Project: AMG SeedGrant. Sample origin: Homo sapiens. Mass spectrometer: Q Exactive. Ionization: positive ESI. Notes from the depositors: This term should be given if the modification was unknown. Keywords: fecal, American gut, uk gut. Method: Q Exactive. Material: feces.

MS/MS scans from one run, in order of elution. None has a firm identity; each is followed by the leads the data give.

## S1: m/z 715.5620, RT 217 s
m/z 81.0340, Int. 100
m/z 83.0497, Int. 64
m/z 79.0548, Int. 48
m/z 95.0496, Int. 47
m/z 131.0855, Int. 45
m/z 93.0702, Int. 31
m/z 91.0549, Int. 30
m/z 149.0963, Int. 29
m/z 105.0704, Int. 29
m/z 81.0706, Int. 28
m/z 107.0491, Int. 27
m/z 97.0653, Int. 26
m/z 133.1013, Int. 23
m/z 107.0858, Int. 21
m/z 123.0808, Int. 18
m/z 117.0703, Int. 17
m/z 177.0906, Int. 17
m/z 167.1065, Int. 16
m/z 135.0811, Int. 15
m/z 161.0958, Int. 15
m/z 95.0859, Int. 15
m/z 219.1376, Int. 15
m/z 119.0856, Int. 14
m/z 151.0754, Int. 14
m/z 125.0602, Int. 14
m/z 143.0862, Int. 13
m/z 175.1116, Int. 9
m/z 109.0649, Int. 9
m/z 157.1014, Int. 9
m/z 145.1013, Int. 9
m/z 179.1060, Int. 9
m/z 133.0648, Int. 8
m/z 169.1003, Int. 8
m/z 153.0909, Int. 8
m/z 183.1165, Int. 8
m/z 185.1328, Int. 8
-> Low-mass fragments fit 157.1014 C12H13+, 149.0963 C10H13O+, 145.1013 C11H13+, 143.0862 C11H11+, 135.0811 C9H11O+, 131.0855 C10H11+, 125.0602 C7H9O2+, 123.0808 C8H11O+, 119.0856 C9H11+, 117.0703 C9H9+, 109.0649 C7H9O+, 107.0858 C8H11+, 107.0491 C7H7O+, 105.0704 C8H9+, 97.0653 C6H9O+, 95.0859 C7H11+, 95.0496 C6H7O+, 93.0702 C7H9+, 91.0549 C7H7+, 83.0497 C5H7O+, 81.0706 C6H9+, 81.0340 C5H5O+, 79.0548 C6H7+. Formula: undetermined. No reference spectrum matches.

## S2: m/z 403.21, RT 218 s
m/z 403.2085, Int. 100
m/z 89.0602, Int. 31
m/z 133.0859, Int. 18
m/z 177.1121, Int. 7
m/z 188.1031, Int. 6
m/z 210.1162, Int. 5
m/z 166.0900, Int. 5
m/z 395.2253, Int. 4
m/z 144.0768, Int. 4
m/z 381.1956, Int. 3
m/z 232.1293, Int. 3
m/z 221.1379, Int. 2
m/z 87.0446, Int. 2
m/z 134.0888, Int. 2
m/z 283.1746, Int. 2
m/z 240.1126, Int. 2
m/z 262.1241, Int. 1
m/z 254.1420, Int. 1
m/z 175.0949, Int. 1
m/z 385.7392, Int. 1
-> Low-mass fragments fit 144.0768 C5H10N3O2+, 89.0602 C4H9O2+, 87.0446 C4H7O2+. Formula: undetermined. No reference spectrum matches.

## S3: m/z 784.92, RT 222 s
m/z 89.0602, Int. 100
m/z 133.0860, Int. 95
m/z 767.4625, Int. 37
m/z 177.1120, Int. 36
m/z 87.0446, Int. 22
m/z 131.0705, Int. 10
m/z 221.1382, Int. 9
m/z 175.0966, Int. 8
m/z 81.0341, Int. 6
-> Low-mass fragments fit 131.0705 C6H11O3+, 89.0602 C4H9O2+, 87.0446 C4H7O2+, 81.0341 C5H5O+. Formula: undetermined. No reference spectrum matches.

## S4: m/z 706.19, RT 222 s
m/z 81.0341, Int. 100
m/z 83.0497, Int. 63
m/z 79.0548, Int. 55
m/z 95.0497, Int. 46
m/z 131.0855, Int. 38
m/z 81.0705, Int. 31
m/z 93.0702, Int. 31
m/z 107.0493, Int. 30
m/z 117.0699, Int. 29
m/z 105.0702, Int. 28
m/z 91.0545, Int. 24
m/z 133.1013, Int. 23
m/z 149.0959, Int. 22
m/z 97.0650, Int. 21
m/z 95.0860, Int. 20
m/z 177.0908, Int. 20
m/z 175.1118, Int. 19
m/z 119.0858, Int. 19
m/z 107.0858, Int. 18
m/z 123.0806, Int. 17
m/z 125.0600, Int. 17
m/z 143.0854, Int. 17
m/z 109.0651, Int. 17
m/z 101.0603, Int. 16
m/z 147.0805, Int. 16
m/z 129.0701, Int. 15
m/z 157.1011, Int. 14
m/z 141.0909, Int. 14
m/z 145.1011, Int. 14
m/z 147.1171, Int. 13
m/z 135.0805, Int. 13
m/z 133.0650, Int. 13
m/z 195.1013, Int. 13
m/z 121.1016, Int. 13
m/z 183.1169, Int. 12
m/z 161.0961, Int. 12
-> Low-mass fragments fit 157.1011 C12H13+, 147.1171 C11H15+, 145.1011 C11H13+, 143.0854 C11H11+, 141.0909 C8H13O2+, 135.0805 C9H11O+, 131.0855 C10H11+, 129.0701 C10H9+, 125.0600 C7H9O2+, 123.0806 C8H11O+, 121.1016 C9H13+, 119.0858 C9H11+, 117.0699 C9H9+, 109.0651 C7H9O+, 107.0858 C8H11+, 107.0493 C7H7O+, 105.0702 C8H9+, 101.0603 C5H9O2+, 97.0650 C6H9O+, 95.0860 C7H11+, 95.0497 C6H7O+, 93.0702 C7H9+, 91.0545 C7H7+, 83.0497 C5H7O+, 81.0705 C6H9+, 81.0341 C5H5O+, 79.0548 C6H7+. Formula: undetermined. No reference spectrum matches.

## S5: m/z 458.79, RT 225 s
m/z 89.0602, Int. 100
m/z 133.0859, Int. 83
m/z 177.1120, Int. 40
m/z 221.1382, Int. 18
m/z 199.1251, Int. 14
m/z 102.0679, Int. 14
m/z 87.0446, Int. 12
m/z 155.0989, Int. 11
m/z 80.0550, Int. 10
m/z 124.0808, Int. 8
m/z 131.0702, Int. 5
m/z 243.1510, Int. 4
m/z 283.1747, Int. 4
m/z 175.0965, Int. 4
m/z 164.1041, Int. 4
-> Low-mass fragments fit 131.0702 C6H11O3+, 89.0602 C4H9O2+, 87.0446 C4H7O2+. Formula: undetermined. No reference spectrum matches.

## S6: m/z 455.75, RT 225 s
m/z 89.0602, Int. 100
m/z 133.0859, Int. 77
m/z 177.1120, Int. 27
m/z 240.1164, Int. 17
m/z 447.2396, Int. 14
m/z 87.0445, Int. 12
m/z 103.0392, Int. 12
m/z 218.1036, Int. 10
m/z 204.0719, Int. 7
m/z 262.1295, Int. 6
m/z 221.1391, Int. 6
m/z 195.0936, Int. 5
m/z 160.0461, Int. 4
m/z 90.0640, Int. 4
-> Low-mass fragments fit 103.0392 C4H7O3+, 89.0602 C4H9O2+, 87.0445 C4H7O2+. Formula: undetermined. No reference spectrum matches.

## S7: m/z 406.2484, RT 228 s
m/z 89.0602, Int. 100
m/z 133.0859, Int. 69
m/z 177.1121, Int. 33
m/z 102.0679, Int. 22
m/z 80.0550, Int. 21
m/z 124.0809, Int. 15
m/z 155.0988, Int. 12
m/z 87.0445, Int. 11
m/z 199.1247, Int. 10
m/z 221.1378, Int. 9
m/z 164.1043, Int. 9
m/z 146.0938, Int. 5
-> Low-mass fragments fit 89.0602 C4H9O2+, 87.0445 C4H7O2+. Formula: undetermined. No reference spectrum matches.

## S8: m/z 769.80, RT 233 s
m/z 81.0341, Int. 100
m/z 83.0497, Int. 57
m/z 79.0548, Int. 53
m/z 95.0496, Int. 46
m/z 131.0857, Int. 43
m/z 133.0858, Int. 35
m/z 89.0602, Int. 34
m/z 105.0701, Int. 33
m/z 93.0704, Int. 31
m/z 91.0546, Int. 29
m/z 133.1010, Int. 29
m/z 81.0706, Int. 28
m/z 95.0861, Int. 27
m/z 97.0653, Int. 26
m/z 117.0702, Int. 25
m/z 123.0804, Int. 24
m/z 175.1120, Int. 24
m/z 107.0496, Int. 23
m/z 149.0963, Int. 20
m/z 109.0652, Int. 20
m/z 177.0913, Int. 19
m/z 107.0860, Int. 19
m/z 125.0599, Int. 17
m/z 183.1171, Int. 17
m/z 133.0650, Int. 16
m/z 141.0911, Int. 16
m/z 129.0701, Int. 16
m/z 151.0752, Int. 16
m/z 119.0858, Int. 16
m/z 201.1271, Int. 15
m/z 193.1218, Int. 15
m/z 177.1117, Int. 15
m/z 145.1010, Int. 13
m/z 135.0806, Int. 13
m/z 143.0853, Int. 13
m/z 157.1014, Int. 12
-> Low-mass fragments fit 157.1014 C12H13+, 149.0963 C10H13O+, 145.1010 C11H13+, 143.0853 C11H11+, 141.0911 C8H13O2+, 135.0806 C9H11O+, 131.0857 C10H11+, 129.0701 C10H9+, 125.0599 C7H9O2+, 123.0804 C8H11O+, 119.0858 C9H11+, 117.0702 C9H9+, 109.0652 C7H9O+, 107.0860 C8H11+, 107.0496 C7H7O+, 105.0701 C8H9+, 97.0653 C6H9O+, 95.0861 C7H11+, 95.0496 C6H7O+, 93.0704 C7H9+, 91.0546 C7H7+, 89.0602 C4H9O2+, 83.0497 C5H7O+, 81.0706 C6H9+, 81.0341 C5H5O+, 79.0548 C6H7+. Formula: undetermined. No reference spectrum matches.
